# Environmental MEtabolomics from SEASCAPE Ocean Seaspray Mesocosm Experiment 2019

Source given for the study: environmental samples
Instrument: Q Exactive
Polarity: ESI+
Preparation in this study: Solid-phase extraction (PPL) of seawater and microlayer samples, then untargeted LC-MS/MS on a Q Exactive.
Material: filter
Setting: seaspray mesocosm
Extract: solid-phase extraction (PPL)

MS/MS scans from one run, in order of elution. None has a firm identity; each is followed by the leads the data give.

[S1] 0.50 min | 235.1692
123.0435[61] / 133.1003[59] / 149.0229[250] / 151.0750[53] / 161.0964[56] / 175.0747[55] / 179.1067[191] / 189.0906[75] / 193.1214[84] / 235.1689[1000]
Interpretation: Mass differences fit C3H6 to 193.1214, C4H8 to 179.1067. Fragment formulas: 193.1214 C12H17O2+, 179.1067 C11H15O2+, 123.0435 C7H7O2+. Best ion formula, uncertain: C15H23O2+.

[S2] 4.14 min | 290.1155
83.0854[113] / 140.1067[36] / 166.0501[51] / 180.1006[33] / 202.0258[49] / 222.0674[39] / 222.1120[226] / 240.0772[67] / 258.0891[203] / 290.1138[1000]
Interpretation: Mass differences fit CH4O to 258.0891. Small ions: 140.1067 C8H14NO+, 83.0854 C6H11+. Candidate ion formulas, none certain: C12H21NO5P+ 0.29. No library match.

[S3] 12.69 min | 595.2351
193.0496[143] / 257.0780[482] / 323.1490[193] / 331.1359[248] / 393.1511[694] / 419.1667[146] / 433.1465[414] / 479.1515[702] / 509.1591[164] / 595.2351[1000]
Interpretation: Likely formula C27H40O13 ([M+Na]+, ion C27H40NaO13+). This scan alone may not settle the call.

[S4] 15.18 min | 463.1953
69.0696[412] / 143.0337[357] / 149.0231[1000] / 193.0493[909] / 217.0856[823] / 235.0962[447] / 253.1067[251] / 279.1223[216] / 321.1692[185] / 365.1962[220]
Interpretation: Small ions: 143.0337 C6H7O4+, 69.0696 C5H9+. Candidate ion formulas, none certain: C24H31O9+ 0.81. If right, neutral C24H30O9, [M+H]+. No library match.

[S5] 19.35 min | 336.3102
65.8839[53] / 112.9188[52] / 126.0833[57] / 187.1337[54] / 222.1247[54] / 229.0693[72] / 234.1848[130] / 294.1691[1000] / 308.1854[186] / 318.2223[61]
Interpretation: Best ion formula, uncertain: C18H42NO4+. This ion alone may not settle the call.

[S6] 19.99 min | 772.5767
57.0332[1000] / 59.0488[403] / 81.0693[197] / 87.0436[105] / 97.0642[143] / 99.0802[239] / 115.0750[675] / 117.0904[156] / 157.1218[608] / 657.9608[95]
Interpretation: Likely formula C39H78O13 ([M+NH4]+, ion C39H82NO13+).
Ranked candidates for C39H78O13 [M+NH4]+: 13% C=CCOCC(C)OCC(C)OCC(C)OCC(C)OCC(C)OCC(C)OCC(C)OCC(C)OCC(C)OCC(C)OCC(C)OCC(C)O (in silico) | 6% C=CCOC(C)COC(C)COC(C)COC(C)COC(C)COC(C)COC(C)COC(C)COC(C)COC(C)COC(C)COC(C)CO (in silico) | 81% none of these

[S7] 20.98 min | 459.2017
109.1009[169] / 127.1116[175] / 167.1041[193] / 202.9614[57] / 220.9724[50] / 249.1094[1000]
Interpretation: Likely formula C20H36O8S ([M+Na]+, ion C20H36NaO8S+).

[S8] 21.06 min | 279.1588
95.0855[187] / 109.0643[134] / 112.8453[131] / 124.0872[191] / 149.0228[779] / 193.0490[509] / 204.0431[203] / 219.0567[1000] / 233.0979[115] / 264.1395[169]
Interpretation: Best ion formula, uncertain: C16H23O4+.
